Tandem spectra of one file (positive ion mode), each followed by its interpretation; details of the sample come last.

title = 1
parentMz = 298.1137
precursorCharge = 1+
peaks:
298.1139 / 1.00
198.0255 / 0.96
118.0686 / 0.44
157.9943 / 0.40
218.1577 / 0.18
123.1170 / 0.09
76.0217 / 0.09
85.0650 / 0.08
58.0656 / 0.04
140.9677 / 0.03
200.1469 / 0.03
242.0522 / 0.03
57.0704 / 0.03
Ion formula probably C11H16N5O5+. A better scan would help confirm this. RT 0.4 min.
Assigned peaks: 58.0656 C3H8N+; 85.0650 C5H9O+; 198.0255 C5H4N5O4+; 298.1139 precursor

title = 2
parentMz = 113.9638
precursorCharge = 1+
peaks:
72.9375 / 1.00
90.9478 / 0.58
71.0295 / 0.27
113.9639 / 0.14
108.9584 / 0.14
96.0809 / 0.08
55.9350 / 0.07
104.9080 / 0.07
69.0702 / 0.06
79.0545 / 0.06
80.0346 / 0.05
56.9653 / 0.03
Likely iron adduct ion: FeC2H4NO+. RT 0.5 min.

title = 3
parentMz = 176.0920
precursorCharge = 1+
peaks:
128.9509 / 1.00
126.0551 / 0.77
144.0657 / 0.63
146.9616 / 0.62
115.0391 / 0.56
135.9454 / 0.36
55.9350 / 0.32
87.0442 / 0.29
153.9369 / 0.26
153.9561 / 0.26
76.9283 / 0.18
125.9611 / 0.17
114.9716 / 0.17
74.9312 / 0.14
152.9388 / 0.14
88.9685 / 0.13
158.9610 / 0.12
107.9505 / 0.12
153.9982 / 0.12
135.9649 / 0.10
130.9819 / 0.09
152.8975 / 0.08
Likely formula C7H13NO4 ([M+H]+, ion C7H14NO4+). Some main peaks are unassigned, so the spectrum may be mixed. RT 0.5 min.

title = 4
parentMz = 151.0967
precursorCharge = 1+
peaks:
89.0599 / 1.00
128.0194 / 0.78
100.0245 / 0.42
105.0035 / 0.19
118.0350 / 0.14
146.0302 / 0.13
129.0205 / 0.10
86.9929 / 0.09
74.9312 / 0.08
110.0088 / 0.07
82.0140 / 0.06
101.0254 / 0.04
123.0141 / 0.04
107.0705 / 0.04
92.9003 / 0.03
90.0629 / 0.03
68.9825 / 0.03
Likely formula C6H14O4 ([M+H]+, ion C6H15O4+). Some main peaks are unassigned, so the spectrum may be mixed. RT 0.4 min.

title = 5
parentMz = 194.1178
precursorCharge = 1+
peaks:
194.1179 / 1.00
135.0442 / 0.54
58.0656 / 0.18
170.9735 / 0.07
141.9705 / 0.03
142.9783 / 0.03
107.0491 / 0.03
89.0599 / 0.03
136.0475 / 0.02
Likely formula C11H16NO2 ([M]+, ion C11H16NO2+). RT 0.4 min.
Assigned peaks: 58.0656 C3H8N+; 107.0491 C7H7O+; 135.0442 C8H7O2+; 194.1179 precursor
Candidates for C11H16NO2 [M]+, with the chance of each: (4-carboxyphenyl)methyl-trimethylazanium, C[N+](C)(C)Cc1ccc(C(=O)O)cc1 0.57; (3-carboxyphenyl)methyl-trimethylazanium, C[N+](C)(C)Cc1cccc(C(=O)O)c1 0.06; something else 0.37

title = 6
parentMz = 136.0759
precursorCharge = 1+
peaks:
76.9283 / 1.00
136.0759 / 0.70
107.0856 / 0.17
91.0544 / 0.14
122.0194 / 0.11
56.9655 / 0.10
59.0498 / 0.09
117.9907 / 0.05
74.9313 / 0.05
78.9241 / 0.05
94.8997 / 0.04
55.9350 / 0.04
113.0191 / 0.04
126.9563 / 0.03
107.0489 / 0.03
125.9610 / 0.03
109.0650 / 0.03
Ion formula probably C8H10NO+. RT 0.5 min.

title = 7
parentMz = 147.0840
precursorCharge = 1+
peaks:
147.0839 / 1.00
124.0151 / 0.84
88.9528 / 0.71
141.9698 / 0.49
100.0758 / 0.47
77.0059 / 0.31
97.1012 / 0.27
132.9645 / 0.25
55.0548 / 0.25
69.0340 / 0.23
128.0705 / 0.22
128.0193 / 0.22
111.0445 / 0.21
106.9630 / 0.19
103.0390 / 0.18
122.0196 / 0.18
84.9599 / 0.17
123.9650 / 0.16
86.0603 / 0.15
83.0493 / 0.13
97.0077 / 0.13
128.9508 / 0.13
Ion formula probably C7H15OS+. Some main peaks are unassigned, so the spectrum may be mixed. RT 0.4 min.

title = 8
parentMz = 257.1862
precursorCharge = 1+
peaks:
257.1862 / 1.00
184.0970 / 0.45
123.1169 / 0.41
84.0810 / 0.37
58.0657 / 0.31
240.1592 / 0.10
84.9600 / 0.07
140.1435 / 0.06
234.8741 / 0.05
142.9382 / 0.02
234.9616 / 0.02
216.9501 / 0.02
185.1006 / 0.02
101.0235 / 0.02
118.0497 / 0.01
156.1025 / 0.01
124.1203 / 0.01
Likely CC1(C)CC(NC(=O)CCC(=O)O)CC(C)(C)N1 (C13H24N2O3, [M+H]+). RT 0.4 min.
Assigned peaks: 58.0657 C3H8N+; 84.0810 C5H10N+ tetrahydropyridinium (piperidine type); 123.1169 C9H15+; 140.1435 C9H18N+; 184.0970 C9H14NO3+; 240.1592 C13H22NO3+; 257.1862 precursor
Candidates for C13H24N2O3 [M+H]+, with the chance of each: CC1(C)CC(NC(=O)CCC(=O)O)CC(C)(C)N1 0.71; something else 0.29

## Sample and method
Source given for the study: environmental samples
Mass spectrometer: Q Exactive
Study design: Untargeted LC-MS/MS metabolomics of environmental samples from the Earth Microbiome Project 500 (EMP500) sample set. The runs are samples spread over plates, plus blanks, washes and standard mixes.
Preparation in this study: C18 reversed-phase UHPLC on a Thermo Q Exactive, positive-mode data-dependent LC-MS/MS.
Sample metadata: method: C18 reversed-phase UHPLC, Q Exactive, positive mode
Project: EMP 500 Metabolomics
